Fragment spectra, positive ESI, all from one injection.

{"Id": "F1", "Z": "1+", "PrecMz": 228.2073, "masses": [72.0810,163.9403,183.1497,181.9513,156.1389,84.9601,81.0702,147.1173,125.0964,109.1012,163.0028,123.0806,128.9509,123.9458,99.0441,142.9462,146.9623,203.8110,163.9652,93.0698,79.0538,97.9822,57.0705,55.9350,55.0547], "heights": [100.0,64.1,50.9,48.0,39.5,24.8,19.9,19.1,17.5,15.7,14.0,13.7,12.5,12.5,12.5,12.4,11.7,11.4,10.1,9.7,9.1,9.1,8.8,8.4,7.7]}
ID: Best ion formula, uncertain: C12H26N3O+. This scan alone may not settle the call. It comes off at 2.9 min.
Assigned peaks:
  55.0547 C4H7+
  57.0705 C4H9+
  72.0810 C4H10N+
  79.0538 C6H7+
  81.0702 C6H9+
  93.0698 C7H9+
  109.1012 C8H13+
  123.0806 C8H11O+
  125.0964 C8H13O+
  156.1389 C9H18NO+
  183.1497 C10H19N2O+

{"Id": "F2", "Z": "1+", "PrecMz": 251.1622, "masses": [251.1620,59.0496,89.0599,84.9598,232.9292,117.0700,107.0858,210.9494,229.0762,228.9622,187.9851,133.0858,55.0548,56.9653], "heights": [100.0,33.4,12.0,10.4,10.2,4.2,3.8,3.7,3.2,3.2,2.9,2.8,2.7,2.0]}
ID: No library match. No formula scored well. Small ions: 89.0599 C4H9O2+, 59.0496 C3H7O+, 55.0548 C4H7+. Commonly read as 89.0599 (polyethylene glycol unit), though other structures fit. It comes off at 2.9 min.

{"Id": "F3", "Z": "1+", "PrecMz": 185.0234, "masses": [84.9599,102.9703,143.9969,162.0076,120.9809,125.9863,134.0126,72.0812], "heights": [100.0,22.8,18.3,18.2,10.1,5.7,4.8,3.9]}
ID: Probably not a sample metabolite as such: calcium adduct ion, CaC5H9N2O3+. It comes off at 2.9 min.

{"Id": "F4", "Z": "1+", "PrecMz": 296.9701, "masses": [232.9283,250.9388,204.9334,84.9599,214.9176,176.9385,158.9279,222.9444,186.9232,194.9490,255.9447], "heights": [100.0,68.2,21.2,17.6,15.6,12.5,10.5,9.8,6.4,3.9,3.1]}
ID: Reads as inorganic or metal-containing ion. It comes off at 2.9 min.

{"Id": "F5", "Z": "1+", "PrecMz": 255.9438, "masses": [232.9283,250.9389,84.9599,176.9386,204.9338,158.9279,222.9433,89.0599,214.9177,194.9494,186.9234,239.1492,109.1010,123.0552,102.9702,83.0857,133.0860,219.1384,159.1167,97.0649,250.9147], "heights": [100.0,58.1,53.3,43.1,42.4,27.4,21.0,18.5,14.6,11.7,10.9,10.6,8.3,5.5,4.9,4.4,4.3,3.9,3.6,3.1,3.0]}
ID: Reads as inorganic or metal-containing ion. It comes off at 2.9 min.

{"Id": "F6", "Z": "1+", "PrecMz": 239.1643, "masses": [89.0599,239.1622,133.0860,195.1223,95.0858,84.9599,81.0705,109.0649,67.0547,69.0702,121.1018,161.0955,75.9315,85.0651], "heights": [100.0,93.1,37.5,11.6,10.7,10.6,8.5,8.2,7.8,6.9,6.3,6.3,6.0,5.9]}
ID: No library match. Candidate ion formulas, none certain: C14H23O3+ (score 0.86, explains 81%). Assuming C14H23O3+: main product ions: 161.0955 C11H13O+, 121.1018 C9H13+, 109.0649 C7H9O+, 95.0858 C7H11+, 85.0651 C5H9O+, 81.0705 C6H9+, 69.0702 C5H9+, 67.0547 C5H7+. It comes off at 2.9 min.

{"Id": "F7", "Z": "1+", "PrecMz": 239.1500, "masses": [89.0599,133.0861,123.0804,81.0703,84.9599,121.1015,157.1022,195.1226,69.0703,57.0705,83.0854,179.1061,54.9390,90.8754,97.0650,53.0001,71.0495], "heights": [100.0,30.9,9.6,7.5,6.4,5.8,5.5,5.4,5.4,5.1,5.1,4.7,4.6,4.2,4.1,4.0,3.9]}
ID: Likely pentaethylene glycol, OCCOCCOCCOCCOCCO (C10H22O6, [M+H]+). Likely class: Organooxygen compounds. It comes off at 3.0 min.
Structure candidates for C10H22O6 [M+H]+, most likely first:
  pentaethylene glycol, OCCOCCOCCOCCOCCO (0.77)
  other (0.23)
Assigned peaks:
  57.0705 C4H9+
  69.0703 C5H9+
  81.0703 C6H9+
  83.0854 C6H11+
  89.0599 C4H9O2+ (piece *CCOCCO)
  97.0650 C6H9O+
  121.1015 C9H13+
  123.0804 C8H11O+
  133.0861 C6H13O3+ (piece *CCOCCOCCO)
  195.1226 C8H19O5+

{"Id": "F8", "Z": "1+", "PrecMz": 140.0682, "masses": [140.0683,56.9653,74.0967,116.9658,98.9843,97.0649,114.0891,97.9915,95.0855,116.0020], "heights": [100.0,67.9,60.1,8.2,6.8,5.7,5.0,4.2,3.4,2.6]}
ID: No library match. No formula scored well. It comes off at 3.0 min.

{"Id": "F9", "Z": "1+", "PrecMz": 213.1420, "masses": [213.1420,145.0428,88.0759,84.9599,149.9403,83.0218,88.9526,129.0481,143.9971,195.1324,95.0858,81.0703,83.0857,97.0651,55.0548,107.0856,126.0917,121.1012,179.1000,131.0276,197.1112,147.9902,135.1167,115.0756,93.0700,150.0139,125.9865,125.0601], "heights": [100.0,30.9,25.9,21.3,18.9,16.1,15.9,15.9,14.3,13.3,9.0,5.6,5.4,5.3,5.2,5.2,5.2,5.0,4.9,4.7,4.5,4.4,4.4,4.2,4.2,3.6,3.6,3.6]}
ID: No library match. No formula scored well. Neutral losses: H2O to 195.1324. Small ions: 135.1167 C10H15+, 121.1012 C9H13+, 107.0856 C8H11+, 95.0858 C7H11+, 93.0700 C7H9+, 83.0857 C6H11+, 81.0703 C6H9+, 55.0548 C4H7+. It comes off at 3.0 min.

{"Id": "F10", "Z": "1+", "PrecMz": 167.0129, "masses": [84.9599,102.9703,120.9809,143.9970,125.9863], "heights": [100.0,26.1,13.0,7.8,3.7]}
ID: Reads as inorganic or metal-containing ion. It comes off at 3.0 min.

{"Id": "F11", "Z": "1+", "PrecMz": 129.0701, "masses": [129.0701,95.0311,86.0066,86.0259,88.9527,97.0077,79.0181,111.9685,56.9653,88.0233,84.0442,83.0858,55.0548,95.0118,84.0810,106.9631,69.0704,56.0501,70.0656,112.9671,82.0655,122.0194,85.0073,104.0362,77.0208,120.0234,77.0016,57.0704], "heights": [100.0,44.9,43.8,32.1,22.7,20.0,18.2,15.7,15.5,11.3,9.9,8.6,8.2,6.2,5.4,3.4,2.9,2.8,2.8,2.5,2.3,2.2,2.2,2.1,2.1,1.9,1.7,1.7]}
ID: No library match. No formula scored well. It comes off at 3.0 min.

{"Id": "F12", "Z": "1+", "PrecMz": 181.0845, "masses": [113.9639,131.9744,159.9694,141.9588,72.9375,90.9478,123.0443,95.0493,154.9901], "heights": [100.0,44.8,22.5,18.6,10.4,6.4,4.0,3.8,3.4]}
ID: Reads as inorganic or metal-containing ion. It comes off at 3.0 min.

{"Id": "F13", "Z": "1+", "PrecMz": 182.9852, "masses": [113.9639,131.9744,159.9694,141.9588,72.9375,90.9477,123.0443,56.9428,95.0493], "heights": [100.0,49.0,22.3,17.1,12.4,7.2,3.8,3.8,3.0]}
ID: Reads as inorganic or metal-containing ion. It comes off at 3.0 min.

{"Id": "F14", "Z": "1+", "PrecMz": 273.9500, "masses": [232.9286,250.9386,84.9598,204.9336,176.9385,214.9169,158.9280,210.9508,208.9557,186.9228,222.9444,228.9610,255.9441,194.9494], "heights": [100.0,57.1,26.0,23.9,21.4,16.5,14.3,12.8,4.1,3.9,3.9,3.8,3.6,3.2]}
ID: Reads as inorganic or metal-containing ion. It comes off at 3.0 min.

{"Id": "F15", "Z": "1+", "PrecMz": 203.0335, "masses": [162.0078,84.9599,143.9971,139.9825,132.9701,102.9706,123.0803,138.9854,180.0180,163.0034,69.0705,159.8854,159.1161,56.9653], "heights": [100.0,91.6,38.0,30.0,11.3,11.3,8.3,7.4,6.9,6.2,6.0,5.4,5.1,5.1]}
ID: Probably not a sample metabolite as such: calcium adduct ion, CaC5H11N2O4+. It comes off at 3.0 min.

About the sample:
Sample origin: Homo sapiens
Acquired on: Q Exactive
Material: standard mix of compounds
Method: C18 positive ESI, Q Exactive
Run type: standard
Project: Amerindians UrbanizationGradient
Tags: feces, urine, skin, urban
